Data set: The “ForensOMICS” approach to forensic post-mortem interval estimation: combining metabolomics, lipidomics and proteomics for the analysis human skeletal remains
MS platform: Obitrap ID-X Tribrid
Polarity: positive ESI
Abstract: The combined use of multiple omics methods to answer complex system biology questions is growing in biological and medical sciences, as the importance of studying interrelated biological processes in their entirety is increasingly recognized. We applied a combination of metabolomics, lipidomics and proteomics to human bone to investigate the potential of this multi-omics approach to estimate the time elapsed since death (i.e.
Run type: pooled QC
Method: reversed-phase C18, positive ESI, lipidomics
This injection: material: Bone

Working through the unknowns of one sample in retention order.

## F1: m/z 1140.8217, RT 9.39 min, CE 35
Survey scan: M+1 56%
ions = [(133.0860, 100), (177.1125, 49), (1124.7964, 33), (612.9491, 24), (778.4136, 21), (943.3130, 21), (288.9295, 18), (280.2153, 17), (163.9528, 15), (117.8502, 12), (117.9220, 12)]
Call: [M+NH4]+ of C56H114O21; a weak lead is Polyethylene glycol cetyl ether, CCCCCCCCCCCCCCCCOCCOCCOCCOCCOCCOCCOCCOCCOCCOCCOCCOCCOCCOCCOCCOCCOCCOCCOCCOCCO or something close to it.

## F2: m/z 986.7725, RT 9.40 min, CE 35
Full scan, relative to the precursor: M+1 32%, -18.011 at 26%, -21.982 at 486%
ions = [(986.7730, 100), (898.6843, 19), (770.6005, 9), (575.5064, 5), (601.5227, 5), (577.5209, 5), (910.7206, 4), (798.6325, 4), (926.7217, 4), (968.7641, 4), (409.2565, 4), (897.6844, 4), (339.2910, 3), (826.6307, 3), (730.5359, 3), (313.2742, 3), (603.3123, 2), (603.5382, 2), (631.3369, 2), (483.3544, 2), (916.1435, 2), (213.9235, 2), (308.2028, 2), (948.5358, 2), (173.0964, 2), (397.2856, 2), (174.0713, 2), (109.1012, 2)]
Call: Low-mass fragments fit 109.1012 C8H13+.

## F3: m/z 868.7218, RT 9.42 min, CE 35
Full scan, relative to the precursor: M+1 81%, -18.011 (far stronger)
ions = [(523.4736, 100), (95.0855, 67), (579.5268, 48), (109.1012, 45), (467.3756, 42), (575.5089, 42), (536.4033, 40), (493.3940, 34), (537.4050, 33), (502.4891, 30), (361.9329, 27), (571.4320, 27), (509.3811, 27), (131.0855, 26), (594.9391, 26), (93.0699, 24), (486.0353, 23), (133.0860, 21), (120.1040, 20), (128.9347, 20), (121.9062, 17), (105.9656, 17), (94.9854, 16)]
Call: Low-mass fragments fit 131.0855 C10H11+, 109.1012 C8H13+, 95.0855 C7H11+, 93.0699 C7H9+.

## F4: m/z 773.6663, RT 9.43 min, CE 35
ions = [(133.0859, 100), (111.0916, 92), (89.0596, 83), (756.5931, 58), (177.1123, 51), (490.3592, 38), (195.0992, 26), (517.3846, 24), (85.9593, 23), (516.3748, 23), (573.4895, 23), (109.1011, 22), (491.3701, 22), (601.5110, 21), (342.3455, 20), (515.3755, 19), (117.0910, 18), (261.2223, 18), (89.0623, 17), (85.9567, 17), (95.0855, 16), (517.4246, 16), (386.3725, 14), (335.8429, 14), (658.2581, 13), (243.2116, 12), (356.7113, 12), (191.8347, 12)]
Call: Tentative composition C49H89O6+. A better scan would help confirm this.

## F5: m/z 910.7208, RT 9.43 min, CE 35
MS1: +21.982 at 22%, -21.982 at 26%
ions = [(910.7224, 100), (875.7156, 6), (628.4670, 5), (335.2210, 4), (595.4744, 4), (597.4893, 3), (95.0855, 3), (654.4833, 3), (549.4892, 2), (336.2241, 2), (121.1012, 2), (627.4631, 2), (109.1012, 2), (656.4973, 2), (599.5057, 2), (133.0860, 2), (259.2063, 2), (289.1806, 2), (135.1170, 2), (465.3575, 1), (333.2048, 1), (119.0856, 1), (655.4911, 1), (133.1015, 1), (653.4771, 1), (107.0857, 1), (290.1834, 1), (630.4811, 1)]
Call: Low-mass fragments fit 135.1170 C10H15+, 121.1012 C9H13+, 119.0856 C9H11+, 109.1012 C8H13+, 107.0857 C8H11+, 95.0855 C7H11+.

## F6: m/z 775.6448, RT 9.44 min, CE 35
ions = [(519.4056, 100, "C32H55O5+"), (89.0597, 97), (133.0860, 86), (493.3905, 55, "C30H53O5+"), (177.1123, 43), (221.1390, 28), (577.5199, 25, "C37H69O4+"), (109.1012, 21, "C8H13+"), (87.0441, 18, "C4H7O2+"), (368.9685, 12), (627.4081, 12), (237.9954, 12), (155.0992, 11), (95.0854, 11, "C7H11+"), (131.0702, 10, "C6H11O3+"), (159.0355, 10), (117.0910, 10, "C6H13O2+"), (111.0912, 9), (113.0593, 9, "C6H9O2+"), (120.0940, 8), (97.0322, 7), (119.9721, 7), (98.9290, 6)]
Call: Tentative composition C48H87O7+.

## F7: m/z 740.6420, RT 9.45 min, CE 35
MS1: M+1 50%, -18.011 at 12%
ions = [(467.3740, 100, "C28H51O5+"), (551.5043, 37, "C35H67O4+"), (109.1009, 13, "C8H13+"), (95.0853, 4, "C7H11+"), (495.4056, 4), (173.1171, 4), (439.3426, 3), (239.2367, 2), (155.1065, 2)]
Call: Tentative composition C44H86NO7+.

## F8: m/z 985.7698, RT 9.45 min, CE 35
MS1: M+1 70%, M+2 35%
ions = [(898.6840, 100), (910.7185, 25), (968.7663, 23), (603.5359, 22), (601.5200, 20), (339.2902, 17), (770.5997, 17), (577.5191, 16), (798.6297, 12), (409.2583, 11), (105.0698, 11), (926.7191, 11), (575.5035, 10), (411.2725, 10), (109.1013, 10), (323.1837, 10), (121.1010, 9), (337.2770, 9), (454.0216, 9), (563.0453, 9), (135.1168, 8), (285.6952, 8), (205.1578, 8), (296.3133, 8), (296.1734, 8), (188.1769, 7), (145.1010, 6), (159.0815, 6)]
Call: Low-mass fragments fit 145.1010 C11H13+, 135.1168 C10H15+, 121.1010 C9H13+, 109.1013 C8H13+, 105.0698 C8H9+.

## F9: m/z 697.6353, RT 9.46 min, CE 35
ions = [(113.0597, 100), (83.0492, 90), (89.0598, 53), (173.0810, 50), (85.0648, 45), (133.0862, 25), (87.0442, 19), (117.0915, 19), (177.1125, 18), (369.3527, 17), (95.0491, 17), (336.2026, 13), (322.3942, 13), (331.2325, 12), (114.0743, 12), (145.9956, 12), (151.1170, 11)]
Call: Low-mass fragments fit 117.0915 C6H13O2+, 113.0597 C6H9O2+, 95.0491 C6H7O+, 89.0598 C4H9O2+, 87.0442 C4H7O2+, 85.0648 C5H9O+, 83.0492 C5H7O+. Commonly read as 89.0598 (polyethylene glycol unit), though other structures fit.

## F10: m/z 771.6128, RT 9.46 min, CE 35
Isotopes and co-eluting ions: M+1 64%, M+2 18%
ions = [(771.6124, 100, "C46H84NaO7+ precursor"), (515.3717, 4, "C30H52NaO5+"), (489.3561, 4), (195.0993, 3, "C9H16NaO3+"), (577.5201, 2, "C37H69O4+"), (599.5024, 2), (109.1010, 1, "C8H13+"), (89.0598, 1), (95.0855, 1, "C7H11+"), (493.3893, 1, "C30H53O5+"), (467.3726, 1)]
Call: Tentative composition C46H84NaO7+.

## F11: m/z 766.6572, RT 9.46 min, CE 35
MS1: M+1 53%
ions = [(493.3899, 100, "C30H53O5+"), (467.3741, 99, "C28H51O5+"), (577.5200, 62, "C37H69O4+"), (109.1010, 13, "C8H13+"), (173.1172, 5, "C9H17O3+"), (95.0853, 4), (265.2531, 2)]
Call: Tentative composition C46H88NO7+.

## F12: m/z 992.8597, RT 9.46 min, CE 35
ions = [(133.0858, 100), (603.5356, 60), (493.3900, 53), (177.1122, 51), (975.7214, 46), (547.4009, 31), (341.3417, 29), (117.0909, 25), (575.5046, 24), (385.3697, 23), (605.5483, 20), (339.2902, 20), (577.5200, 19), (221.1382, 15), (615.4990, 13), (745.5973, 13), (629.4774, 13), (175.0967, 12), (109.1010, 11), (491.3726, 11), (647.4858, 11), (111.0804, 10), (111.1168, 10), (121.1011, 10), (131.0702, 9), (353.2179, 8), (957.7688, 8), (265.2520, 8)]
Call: Low-mass fragments fit 131.0702 C6H11O3+, 121.1011 C9H13+, 117.0909 C6H13O2+, 111.1168 C8H15+, 111.0804 C7H11O+, 109.1010 C8H13+. The spectrum may be mixed.

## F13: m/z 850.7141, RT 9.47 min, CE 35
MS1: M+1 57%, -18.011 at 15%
ions = [(521.4576, 100, "C33H61O4+"), (277.2165, 29, "C18H29O2+"), (95.0854, 27, "C7H11+"), (615.4991, 21), (261.2216, 21, "C18H29O+"), (545.4579, 18, "C35H61O4+"), (587.4678, 18), (517.4263, 17, "C33H57O4+"), (533.4210, 17, "C33H57O5+"), (93.0698, 17, "C7H9+"), (109.1011, 16, "C8H13+"), (135.1169, 15, "C10H15+"), (599.5043, 13), (561.4517, 13, "C35H61O5+"), (121.1012, 13, "C9H13+"), (107.0855, 13, "C8H11+"), (799.6822, 12), (571.4731, 11), (149.1325, 11, "C11H17+"), (293.2116, 10, "C18H29O3+"), (573.4893, 10, "C37H65O4+"), (559.4355, 10), (547.4739, 9, "C35H63O4+"), (243.2111, 8, "C18H27+"), (519.4419, 8, "C33H59O4+"), (133.1012, 8), (339.2899, 7, "C21H39O3+"), (575.5044, 7, "C37H67O4+")]
Call: Tentative composition C51H96NO8+.

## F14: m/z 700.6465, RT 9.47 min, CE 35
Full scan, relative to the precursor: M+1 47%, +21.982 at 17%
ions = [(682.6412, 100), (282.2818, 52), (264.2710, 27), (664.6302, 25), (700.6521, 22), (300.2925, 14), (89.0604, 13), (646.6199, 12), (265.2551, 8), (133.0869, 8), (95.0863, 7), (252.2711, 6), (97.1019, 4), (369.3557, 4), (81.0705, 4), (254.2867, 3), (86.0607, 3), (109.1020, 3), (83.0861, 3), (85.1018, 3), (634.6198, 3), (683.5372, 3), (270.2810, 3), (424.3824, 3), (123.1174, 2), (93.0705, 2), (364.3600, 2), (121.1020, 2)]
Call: Low-mass fragments fit 95.0863 C7H11+, 89.0604 C4H9O2+.

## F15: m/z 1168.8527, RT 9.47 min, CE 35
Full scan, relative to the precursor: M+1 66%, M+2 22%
ions = [(133.0860, 100), (177.1122, 52), (1152.8253, 39), (117.0909, 24, "C6H13O2+"), (341.3430, 23, "C22H45O2+"), (175.0975, 13, "C8H15O4+"), (134.0895, 12), (965.4574, 12), (378.7433, 11), (177.1197, 10), (586.7872, 10), (374.2938, 9), (228.7487, 9), (298.9984, 9), (196.8669, 8)]
Call: [M+NH4]+ of C58H118O21; a weak lead is CCCCCCCCCCCCCCCCCCOCCOCCOCCOCCOCCOCCOCCOCCOCCOCCOCCOCCOCCOCCOCCOCCOCCOCCOCCOCCO or something close to it.
Chance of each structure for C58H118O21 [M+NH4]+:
  CCCCCCCCCCCCCCCCCCOCCOCCOCCOCCOCCOCCOCCOCCOCCOCCOCCOCCOCCOCCOCCOCCOCCOCCOCCOCCO: 0.33
  other: 0.67
